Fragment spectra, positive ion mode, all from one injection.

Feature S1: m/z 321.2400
peak 95.085 / 999 <C7H11+>
peak 81.070 / 744 <C6H9+>
peak 303.231 / 674 <C20H31O2+ (H2O lost)>
peak 107.086 / 593 <C8H11+>
peak 109.101 / 573 <C8H13+>
peak 135.117 / 461 <C10H15+>
peak 119.085 / 449 <C9H11+>
peak 133.101 / 448 <C10H13+>
peak 93.070 / 421 <C7H9+>
peak 121.101 / 254 <C9H13+>
peak 137.060 / 232 <C8H9O2+>
peak 304.190 / 226
peak 147.117 / 216 <C11H15+>
peak 95.049 / 201 <C6H7O+>
peak 209.132 / 196
peak 123.116 / 194 <C9H15+>
peak 69.070 / 193 <C5H9+>
peak 159.116 / 191
ID: Ion C20H33O3+, likely [M+H]+ of C20H32O3; structure open. Confidence 0.80. Eluted at 325 s.

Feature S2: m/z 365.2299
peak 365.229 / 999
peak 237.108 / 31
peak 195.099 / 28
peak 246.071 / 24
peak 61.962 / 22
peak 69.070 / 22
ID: Ion formula probably C19H34NaO5+. A better scan would help confirm this. Eluted at 351 s.

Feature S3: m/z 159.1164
peak 159.117 / 999 <C12H15+ precursor>
peak 117.959 / 281
peak 131.086 / 242 <C10H11+ (C2H4 lost)>
peak 117.070 / 178 <C9H9+ (C3H6 lost)>
peak 76.933 / 115
peak 144.093 / 108 <C11H12+•>
peak 135.970 / 102
peak 105.070 / 59 <C8H9+ (C4H6 lost)>
peak 119.086 / 45 <C9H11+ (C3H4 lost)>
peak 94.944 / 38
peak 91.054 / 36 <C7H7+ (C5H8 lost)>
peak 129.070 / 31 <C10H9+ (C2H6 lost)>
peak 157.101 / 24
peak 102.091 / 23
peak 130.078 / 16
peak 143.083 / 11
peak 81.070 / 10
peak 79.054 / 9
ID: The ion is C12H15+. May be an in-source fragment. Confidence 0.96. Eluted at 326 s.

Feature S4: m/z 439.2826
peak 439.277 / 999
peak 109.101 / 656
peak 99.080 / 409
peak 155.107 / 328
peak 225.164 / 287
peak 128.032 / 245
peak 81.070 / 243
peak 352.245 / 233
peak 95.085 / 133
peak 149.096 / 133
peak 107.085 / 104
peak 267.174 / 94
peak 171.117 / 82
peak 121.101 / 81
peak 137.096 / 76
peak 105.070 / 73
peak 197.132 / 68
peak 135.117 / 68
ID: Fragments with one fitting formula: 171.117 C13H15+, 155.107 C9H15O2+, 149.096 C10H13O+, 137.096 C9H13O+, 135.117 C10H15+, 121.101 C9H13+, 109.101 C8H13+, 107.085 C8H11+, 105.070 C8H9+, 99.080 C6H11O+, 95.085 C7H11+, 81.070 C6H9+. Ranked ion formulas (unconfirmed): C28H39O4+, score 0.30; C21H44O7P+, score 0.10. Eluted at 361 s.

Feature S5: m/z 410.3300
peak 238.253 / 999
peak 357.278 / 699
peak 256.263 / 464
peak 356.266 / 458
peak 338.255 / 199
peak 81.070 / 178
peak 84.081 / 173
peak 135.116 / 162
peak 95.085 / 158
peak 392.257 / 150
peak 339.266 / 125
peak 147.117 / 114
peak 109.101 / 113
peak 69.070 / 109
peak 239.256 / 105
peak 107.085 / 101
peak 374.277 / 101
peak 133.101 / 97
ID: Fragments with one fitting formula: 147.117 C11H15+, 135.116 C10H15+, 133.101 C10H13+, 109.101 C8H13+, 107.085 C8H11+, 95.085 C7H11+, 84.081 C5H10N+, 81.070 C6H9+, 69.070 C5H9+. Eluted at 345 s.

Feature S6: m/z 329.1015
peak 329.102 / 999 <C18H17O6+ precursor>
peak 148.052 / 107 <C9H8O2+•>
peak 314.079 / 93 <C17H14O6+•>
peak 137.059 / 43 <C8H9O2+>
peak 273.112 / 40 <C16H17O4+ (C2O2 lost)>
peak 99.092 / 38
peak 95.086 / 28 <C7H11+>
peak 145.102 / 27 <C11H13+>
peak 131.086 / 22 <C10H11+>
peak 93.942 / 21
peak 301.104 / 21
peak 247.288 / 18
peak 69.070 / 18 <C5H9+>
peak 157.124 / 17
ID: Ion C18H17O6+, likely [M+H]+ of C18H16O6; structure open. Confidence 0.80. Eluted at 358 s.

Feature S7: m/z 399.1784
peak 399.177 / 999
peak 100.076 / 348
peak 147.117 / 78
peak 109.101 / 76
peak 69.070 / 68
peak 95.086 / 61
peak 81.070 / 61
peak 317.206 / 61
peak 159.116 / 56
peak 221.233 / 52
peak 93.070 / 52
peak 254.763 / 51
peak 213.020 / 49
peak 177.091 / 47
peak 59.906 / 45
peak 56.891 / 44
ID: Fragments with one fitting formula: 159.116 C12H15+, 147.117 C11H15+, 109.101 C8H13+, 100.076 C5H10NO+, 95.086 C7H11+, 93.070 C7H9+, 81.070 C6H9+, 69.070 C5H9+. Eluted at 353 s.

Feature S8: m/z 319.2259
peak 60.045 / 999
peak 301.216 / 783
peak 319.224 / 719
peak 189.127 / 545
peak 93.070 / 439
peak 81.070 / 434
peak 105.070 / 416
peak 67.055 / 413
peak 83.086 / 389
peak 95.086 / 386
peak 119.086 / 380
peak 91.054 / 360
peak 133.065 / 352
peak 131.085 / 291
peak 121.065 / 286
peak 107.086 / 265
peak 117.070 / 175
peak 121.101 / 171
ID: Neutral losses: H2O to 301.216. Fragments with one fitting formula: 131.085 C10H11+, 121.101 C9H13+, 121.065 C8H9O+, 119.086 C9H11+, 117.070 C9H9+, 107.086 C8H11+, 105.070 C8H9+, 95.086 C7H11+, 93.070 C7H9+, 91.054 C7H7+, 83.086 C6H11+, 81.070 C6H9+, 67.055 C5H7+, 60.045 C2H6NO+. Eluted at 343 s.

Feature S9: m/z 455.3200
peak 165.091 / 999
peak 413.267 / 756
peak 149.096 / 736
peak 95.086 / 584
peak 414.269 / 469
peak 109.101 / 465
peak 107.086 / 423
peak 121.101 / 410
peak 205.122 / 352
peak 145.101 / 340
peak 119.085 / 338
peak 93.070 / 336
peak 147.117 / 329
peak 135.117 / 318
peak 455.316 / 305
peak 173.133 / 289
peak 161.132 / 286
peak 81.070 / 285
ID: Fragments with one fitting formula: 173.133 C13H17+, 161.132 C12H17+, 149.096 C10H13O+, 147.117 C11H15+, 145.101 C11H13+, 135.117 C10H15+, 121.101 C9H13+, 119.085 C9H11+, 109.101 C8H13+, 107.086 C8H11+, 95.086 C7H11+, 93.070 C7H9+, 81.070 C6H9+. Eluted at 316 s.

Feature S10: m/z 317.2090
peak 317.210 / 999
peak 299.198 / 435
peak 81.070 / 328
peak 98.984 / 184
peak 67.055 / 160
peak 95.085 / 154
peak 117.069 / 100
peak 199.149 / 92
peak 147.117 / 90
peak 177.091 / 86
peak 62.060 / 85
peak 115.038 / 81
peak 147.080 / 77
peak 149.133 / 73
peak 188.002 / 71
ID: Fragments with one fitting formula: 149.133 C11H17+, 147.117 C11H15+, 117.069 C9H9+, 115.038 C5H7O3+, 95.085 C7H11+, 81.070 C6H9+, 67.055 C5H7+, 62.060 C2H8NO+. Eluted at 350 s.

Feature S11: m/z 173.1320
peak 173.133 / 999 <C13H17+ precursor>
peak 131.086 / 517 <C10H11+ (C3H6 lost)>
peak 109.101 / 275 <C8H13+ (C5H4 lost)>
peak 67.055 / 265 <C5H7+>
peak 145.101 / 207 <C11H13+ (C2H4 lost)>
peak 146.060 / 128
peak 117.070 / 99 <C9H9+ (C4H8 lost)>
peak 119.086 / 73 <C9H11+ (C4H6 lost)>
peak 149.940 / 59
peak 91.054 / 58 <C7H7+ (C6H10 lost)>
peak 81.070 / 55 <C6H9+ (C7H8 lost)>
peak 150.015 / 49
peak 158.109 / 26
peak 122.019 / 25
peak 144.093 / 25
peak 95.086 / 21
peak 105.070 / 20
peak 132.089 / 19
ID: Ion formula probably C13H17+. A better scan would help confirm this. Confidence 0.85. Eluted at 326 s.

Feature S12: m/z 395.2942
peak 395.294 / 999 <C27H39O2+ precursor>
peak 353.200 / 485
peak 377.282 / 264 <C27H37O+ (H2O lost)>
peak 159.117 / 229 <C12H15+>
peak 354.204 / 207
peak 95.085 / 181 <C7H11+>
peak 161.133 / 178 <C12H17+>
peak 81.070 / 175 <C6H9+>
peak 145.101 / 151 <C11H13+>
peak 121.101 / 148 <C9H13+>
peak 253.195 / 143 <C19H25+>
peak 107.086 / 137 <C8H11+>
peak 173.132 / 137 <C13H17+>
peak 105.070 / 130 <C8H9+>
peak 213.163 / 128 <C16H21+>
peak 119.085 / 125 <C9H11+>
peak 109.101 / 125 <C8H13+>
peak 133.101 / 122 <C10H13+>
ID: The ion is C27H39O2+. Class: Steroids and steroid derivatives. Confidence 0.99. Eluted at 322 s.

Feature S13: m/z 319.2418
peak 319.244 / 999 <C24H31+ precursor>
peak 223.148 / 244 <C17H19+ (C7H12 lost)>
peak 211.148 / 237 <C16H19+>
peak 209.133 / 186 <C16H17+>
peak 301.216 / 181
peak 95.086 / 174 <C7H11+>
peak 185.133 / 161 <C14H17+>
peak 81.070 / 151 <C6H9+>
peak 93.070 / 143 <C7H9+>
peak 107.086 / 124 <C8H11+>
peak 171.117 / 112 <C13H15+>
peak 105.070 / 104 <C8H9+>
peak 121.101 / 104 <C9H13+>
peak 133.101 / 97 <C10H13+>
peak 79.054 / 93 <C6H7+>
peak 67.055 / 92 <C5H7+>
peak 145.101 / 89 <C11H13+>
peak 119.086 / 88 <C9H11+>
ID: Ion formula probably C24H31+. A better scan would help confirm this. Confidence 0.71. Eluted at 349 s.

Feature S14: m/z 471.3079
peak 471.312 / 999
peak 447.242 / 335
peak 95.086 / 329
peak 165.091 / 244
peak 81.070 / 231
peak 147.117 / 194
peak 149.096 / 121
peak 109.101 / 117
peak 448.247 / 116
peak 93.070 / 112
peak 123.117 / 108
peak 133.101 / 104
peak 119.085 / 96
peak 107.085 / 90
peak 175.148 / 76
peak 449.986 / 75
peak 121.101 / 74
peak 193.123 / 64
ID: Fragments with one fitting formula: 149.096 C10H13O+, 147.117 C11H15+, 133.101 C10H13+, 123.117 C9H15+, 121.101 C9H13+, 119.085 C9H11+, 109.101 C8H13+, 107.085 C8H11+, 95.086 C7H11+, 93.070 C7H9+, 81.070 C6H9+. Eluted at 315 s.

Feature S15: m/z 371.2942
peak 167.070 / 999
peak 235.169 / 968 <C15H23O2+>
peak 95.086 / 368 <C7H11+>
peak 119.086 / 364 <C9H11+>
peak 81.070 / 337 <C6H9+>
peak 161.096 / 326 <C11H13O+>
peak 175.112 / 310 <C12H15O+>
peak 107.085 / 268 <C8H11+>
peak 175.148 / 258 <C13H19+>
peak 135.117 / 253 <C10H15+>
peak 147.117 / 238 <C11H15+>
peak 121.101 / 232 <C9H13+>
peak 173.132 / 232 <C13H17+>
peak 353.248 / 230
peak 145.101 / 160 <C11H13+>
peak 109.101 / 159 <C8H13+>
peak 217.159 / 156 <C15H21O+>
peak 199.148 / 154 <C15H19+>
ID: The ion is C25H39O2+. Confidence 0.94. Eluted at 370 s.

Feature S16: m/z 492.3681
peak 100.076 / 999 <C5H10NO+>
peak 456.347 / 809 <C29H46NO3+ (2 H2O lost)>
peak 333.183 / 123
peak 200.129 / 112
peak 95.086 / 108 <C7H11+>
peak 474.358 / 95 <C29H48NO4+ (H2O lost)>
peak 133.101 / 74 <C10H13+>
peak 287.176 / 73
peak 135.118 / 67 <C10H15+>
peak 109.102 / 58 <C8H13+>
peak 58.902 / 48
ID: [M+H]+ of C29H49NO5; a weak lead is Val-DCA, CC(C)C(NC(=O)CCC(C)C1CCC2C3CCC4CC(O)CCC4(C)C3CC(O)C12C)C(=O)O or something close to it. Confidence 0.68. Eluted at 322 s.

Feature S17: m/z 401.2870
peak 401.288 / 999 <C20H42NaO6+ precursor>
peak 115.037 / 396 <C3H8NaO3+>
peak 97.065 / 183 <C6H9O+>
peak 109.065 / 171 <C7H9O+>
peak 95.086 / 49 <C7H11+>
peak 383.331 / 38
peak 151.076 / 37 <C9H11O2+>
peak 83.049 / 26 <C5H7O+>
peak 75.050 / 23
ID: Ion formula probably C20H42NaO6+. The call may need more than this one scan. Confidence 0.53. Eluted at 367 s.

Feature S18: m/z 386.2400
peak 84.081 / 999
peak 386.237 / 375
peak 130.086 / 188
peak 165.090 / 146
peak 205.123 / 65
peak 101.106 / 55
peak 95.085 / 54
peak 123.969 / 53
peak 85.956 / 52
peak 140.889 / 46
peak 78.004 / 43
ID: Fragments with one fitting formula: 130.086 C6H12NO2+, 95.085 C7H11+, 84.081 C5H10N+. Eluted at 365 s.

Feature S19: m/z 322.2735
peak 62.060 / 999 <C2H8NO+>
peak 322.274 / 207 <C20H36NO2+ precursor>
peak 81.070 / 132 <C6H9+>
peak 95.086 / 132 <C7H11+>
peak 67.055 / 90 <C5H7+>
peak 93.070 / 85 <C7H9+>
peak 107.086 / 75 <C8H11+>
peak 109.101 / 74 <C8H13+>
peak 121.101 / 74 <C9H13+>
peak 243.210 / 69 <C18H27+ (C2H9NO2 lost)>
peak 261.221 / 68 <C18H29O+ (C2H7NO lost)>
peak 177.163 / 55 <C13H21+>
peak 123.117 / 40 <C9H15+>
peak 79.054 / 36
peak 135.117 / 35
peak 69.070 / 32
peak 159.117 / 31
peak 305.246 / 30
ID: Tentatively the lipid NAE 18:3 (C20H35NO2, [M+H]+). Confidence 0.98. Eluted at 317 s.

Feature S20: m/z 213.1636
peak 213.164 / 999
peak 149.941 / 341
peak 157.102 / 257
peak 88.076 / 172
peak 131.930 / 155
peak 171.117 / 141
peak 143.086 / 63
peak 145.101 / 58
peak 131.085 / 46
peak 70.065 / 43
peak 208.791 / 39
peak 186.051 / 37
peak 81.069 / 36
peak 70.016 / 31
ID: Neutral losses: C3H6 to 171.117, C4H8 to 157.102, C5H8 to 145.101. Fragments with one fitting formula: 171.117 C13H15+, 157.102 C12H13+, 145.101 C11H13+, 143.086 C11H11+, 131.085 C10H11+, 81.069 C6H9+. Eluted at 349 s.

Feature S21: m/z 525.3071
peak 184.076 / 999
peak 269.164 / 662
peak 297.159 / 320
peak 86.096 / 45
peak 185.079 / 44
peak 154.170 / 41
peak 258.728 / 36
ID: Ranked ion formulas (unconfirmed): C29H41N4O5+, score 0.09. Eluted at 342 s.

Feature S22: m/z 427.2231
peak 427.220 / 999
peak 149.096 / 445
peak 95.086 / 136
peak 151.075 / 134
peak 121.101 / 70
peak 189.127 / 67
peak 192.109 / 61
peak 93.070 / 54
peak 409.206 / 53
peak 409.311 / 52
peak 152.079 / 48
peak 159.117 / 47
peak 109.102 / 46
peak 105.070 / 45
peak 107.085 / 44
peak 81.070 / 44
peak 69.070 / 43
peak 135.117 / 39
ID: Fragments with one fitting formula: 159.117 C12H15+, 149.096 C10H13O+, 135.117 C10H15+, 121.101 C9H13+, 109.102 C8H13+, 107.085 C8H11+, 105.070 C8H9+, 95.086 C7H11+, 93.070 C7H9+, 81.070 C6H9+, 69.070 C5H9+. Ranked ion formulas (unconfirmed): C24H31N2O5+, score 0.16. Eluted at 331 s.

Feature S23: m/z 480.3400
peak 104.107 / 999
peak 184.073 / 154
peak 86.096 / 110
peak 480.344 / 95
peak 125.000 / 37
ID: Fragments with one fitting formula: 104.107 C5H14NO+, 86.096 C5H12N+. Eluted at 357 s.

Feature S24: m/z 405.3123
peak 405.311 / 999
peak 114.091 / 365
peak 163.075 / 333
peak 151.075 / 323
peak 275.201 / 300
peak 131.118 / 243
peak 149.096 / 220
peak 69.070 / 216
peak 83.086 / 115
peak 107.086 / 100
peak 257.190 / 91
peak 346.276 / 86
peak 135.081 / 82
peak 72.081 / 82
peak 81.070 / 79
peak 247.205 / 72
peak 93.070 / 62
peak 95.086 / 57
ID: The ion is C27H42NaO+. This ion alone may not settle the call. Eluted at 341 s.

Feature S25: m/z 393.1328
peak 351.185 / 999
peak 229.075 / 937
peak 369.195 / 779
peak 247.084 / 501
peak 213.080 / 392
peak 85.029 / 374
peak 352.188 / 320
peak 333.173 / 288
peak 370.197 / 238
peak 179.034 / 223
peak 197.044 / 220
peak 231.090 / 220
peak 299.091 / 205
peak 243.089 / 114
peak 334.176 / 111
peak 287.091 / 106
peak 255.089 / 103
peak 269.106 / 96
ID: Ion C23H21O6+, likely [M+H]+ of C23H20O6; structure open. Much of the strong signal is not assigned to this ion. Eluted at 337 s.

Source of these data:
Source: Homo sapiens
Mass spectrometer: Q Exactive
Preparation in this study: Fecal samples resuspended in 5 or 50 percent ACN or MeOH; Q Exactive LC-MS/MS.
Sample: material: feces; extract: 5% methanol
Title: Fecal characterization test dataset
